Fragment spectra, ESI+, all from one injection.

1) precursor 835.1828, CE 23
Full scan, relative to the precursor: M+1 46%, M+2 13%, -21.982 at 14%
149.1531:267;203.0850:659 "C16H11+";253.3019:259;260.8319:486;393.2321:250;599.1155:999 "C30H24NaO12+";600.1198:319
C42H36NaO17+; most likely C42H36O17 as [M+Na]+. No structure assigned. Another ion of the same compound would help confirm this. RT = 156 s

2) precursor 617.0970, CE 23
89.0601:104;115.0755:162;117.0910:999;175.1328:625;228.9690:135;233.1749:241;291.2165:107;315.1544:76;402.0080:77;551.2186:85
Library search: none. Formula: undetermined. The spectrum may be mixed. RT = 158 s

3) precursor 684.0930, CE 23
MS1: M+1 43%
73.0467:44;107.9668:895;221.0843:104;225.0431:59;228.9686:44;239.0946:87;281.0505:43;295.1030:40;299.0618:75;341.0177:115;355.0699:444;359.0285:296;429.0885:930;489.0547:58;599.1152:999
Likely siloxane background ion. RT = 159 s

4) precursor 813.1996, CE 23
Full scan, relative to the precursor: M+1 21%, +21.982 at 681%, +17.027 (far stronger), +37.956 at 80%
149.0231:22 "C8H5O3+";193.0494:378 "C10H9O4+";237.0756:111 "C12H13O5+";385.0915:63 "C20H17O8+";429.1180:24 "C22H21O9+";769.1745:52 "C40H33O16+ (C2H4O lost)";813.2008:999 "C42H37O17+ precursor"
C42H37O17+; most likely C42H36O17 as [M+H]+. No structure assigned. RT = 161 s.
Possible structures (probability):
  O=C1OCCOCCOC(=O)c2ccc(cc2)C(=O)OCCOC(=O)c2ccc(cc2)C(=O)OCCOC(=O)c2ccc(cc2)C(=O)OCCOC(=O)c2ccc1cc2 as [M+H]+ 0.33
  O=C(OCCO)c1ccc(C(=O)OCCOC(=O)c2ccc(C(=O)OCCOC(=O)c3ccc(C(=O)OCCOC(=O)c4ccc(C(=O)OCCO)cc4)cc3)cc2)cc1 as [M+H-H2O]+ 0.05
  something else 0.62

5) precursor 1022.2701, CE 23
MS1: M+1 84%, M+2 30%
193.0495:108 "C10H9O4+";385.0915:112 "C20H17O8+";429.1176:95 "C22H21O9+";599.1157:64;1005.2433:999 "C52H45O21+ (NH3 lost)";1006.2458:64
Tentative composition C52H48NO21+. Another ion of the same compound would help confirm this. RT = 164 s

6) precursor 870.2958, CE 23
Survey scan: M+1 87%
102.1277:999 "C6H16N+";151.8974:49;202.0892:75;356.7960:50;408.7568:55;511.0192:52;590.5551:47;590.6154:48;599.1157:121;600.1201:97;688.8821:46;830.9153:50;842.3796:45
Tentative composition C46H48NO16+. Another ion of the same compound would help confirm this. RT = 169 s

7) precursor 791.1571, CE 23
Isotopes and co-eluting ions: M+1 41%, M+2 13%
115.0753:5 "C6H11O2+";117.0910:22 "C6H13O2+";175.1329:14;233.1749:7;791.1569:999 "C40H32NaO16+ precursor"
[2M+Na]+ of C20H16O8; best candidate, uncertain: O=C1OCCOC(=O)c2ccc(cc2)C(=O)OCCOC(=O)c2ccc1cc2. Another ion of the same compound would help confirm this. RT = 171 s

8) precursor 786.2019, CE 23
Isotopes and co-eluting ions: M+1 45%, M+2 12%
193.0495:250 "C10H9O4+";769.1749:999 "C40H33O16+ (NH3 lost)"
[M+NH4]+ of C40H32O16, probably O=C1OCCOC(=O)c2ccc(cc2)C(=O)OCCOC(=O)c2ccc(cc2)C(=O)OCCOC(=O)c2ccc(cc2)C(=O)OCCOC(=O)c2ccc1cc2. RT = 174 s.
Possible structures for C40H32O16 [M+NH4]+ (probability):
  O=C1OCCOC(=O)c2ccc(cc2)C(=O)OCCOC(=O)c2ccc(cc2)C(=O)OCCOC(=O)c2ccc(cc2)C(=O)OCCOC(=O)c2ccc1cc2 0.72
  something else 0.28

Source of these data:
Organism or sample type: Homo sapiens
Instrument: Thermo Orbitrap Exploris 240
Study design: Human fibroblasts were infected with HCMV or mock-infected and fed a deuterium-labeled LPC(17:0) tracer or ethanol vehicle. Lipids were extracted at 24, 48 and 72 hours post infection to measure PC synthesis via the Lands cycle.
Material: cultured fibroblast cells
Treatment: mock infection
Time: 72 hours post infection
Strain: HFF-hTERT fibroblasts
Study: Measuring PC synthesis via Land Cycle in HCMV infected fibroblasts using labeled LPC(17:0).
